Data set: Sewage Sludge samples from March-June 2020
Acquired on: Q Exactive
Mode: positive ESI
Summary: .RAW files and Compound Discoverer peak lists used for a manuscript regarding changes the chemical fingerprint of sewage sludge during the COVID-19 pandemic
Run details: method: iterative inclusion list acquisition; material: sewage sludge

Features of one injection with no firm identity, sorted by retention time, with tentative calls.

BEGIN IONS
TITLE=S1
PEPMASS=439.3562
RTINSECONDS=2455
57.071 35 C4H9+
58.074 6
69.071 4 C5H9+
71.086 31 C5H11+
72.090 9
73.066 4 C4H9O+
85.102 17 C6H13+
86.105 7
89.060 100
90.063 20
107.070 6
107.086 3
109.101 3
133.086 33
134.089 9
177.112 6
189.163 6
191.179 10 C14H23+
203.179 11
239.149 8
240.151 6
422.355 87 C30H46O+•
END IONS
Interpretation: Ion formula C30H47O2+; adduct and structure open. Likely class: Prenol lipids. A better scan would help confirm this. Confidence 0.94.

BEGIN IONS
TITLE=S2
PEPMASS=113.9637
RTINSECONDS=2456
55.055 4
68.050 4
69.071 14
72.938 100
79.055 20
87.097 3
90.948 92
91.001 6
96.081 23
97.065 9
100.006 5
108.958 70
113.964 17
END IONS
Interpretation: Likely iron adduct ion: FeC2H4NO+. Confidence 0.97.

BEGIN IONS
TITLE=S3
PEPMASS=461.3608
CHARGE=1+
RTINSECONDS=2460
53.003 3
57.071 100 C4H9+
71.086 94 C5H11+
85.102 92 C6H13+
99.117 11 C7H15+
141.164 5 C10H21+
149.023 97 C8H5O3+
167.033 4
END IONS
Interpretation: [M+H]+ of C29H48O4; a weak lead is CC(C)CCCCCCCCOC(=O)c1ccccc1C(=O)OCCCCCCCC(C)C or something close to it. Likely class: Benzene and substituted derivatives. Confidence 0.51.
Chance of each structure for C29H48O4 [M+H]+: CC(C)CCCCCCCCOC(=O)c1ccccc1C(=O)OCCCCCCCC(C)C 16% | 1-O-decyl 2-O-undecyl benzene-1,2-dicarboxylate, CCCCCCCCCCCOC(=O)c1ccccc1C(=O)OCCCCCCCCCC 8% | CC(C)CCCCCCCCCCOC(=O)c1ccccc1C(=O)OCCCCCC(C)C 5% | 1-O-decyl 2-O-(9-methyldecyl) benzene-1,2-dicarboxylate, CCCCCCCCCCOC(=O)c1ccccc1C(=O)OCCCCCCCCC(C)C 4% | 2-O-(8-methylnonyl) 1-O-undecyl benzene-1,2-dicarboxylate, CCCCCCCCCCCOC(=O)c1ccccc1C(=O)OCCCCCCCC(C)C 3% | other 64%
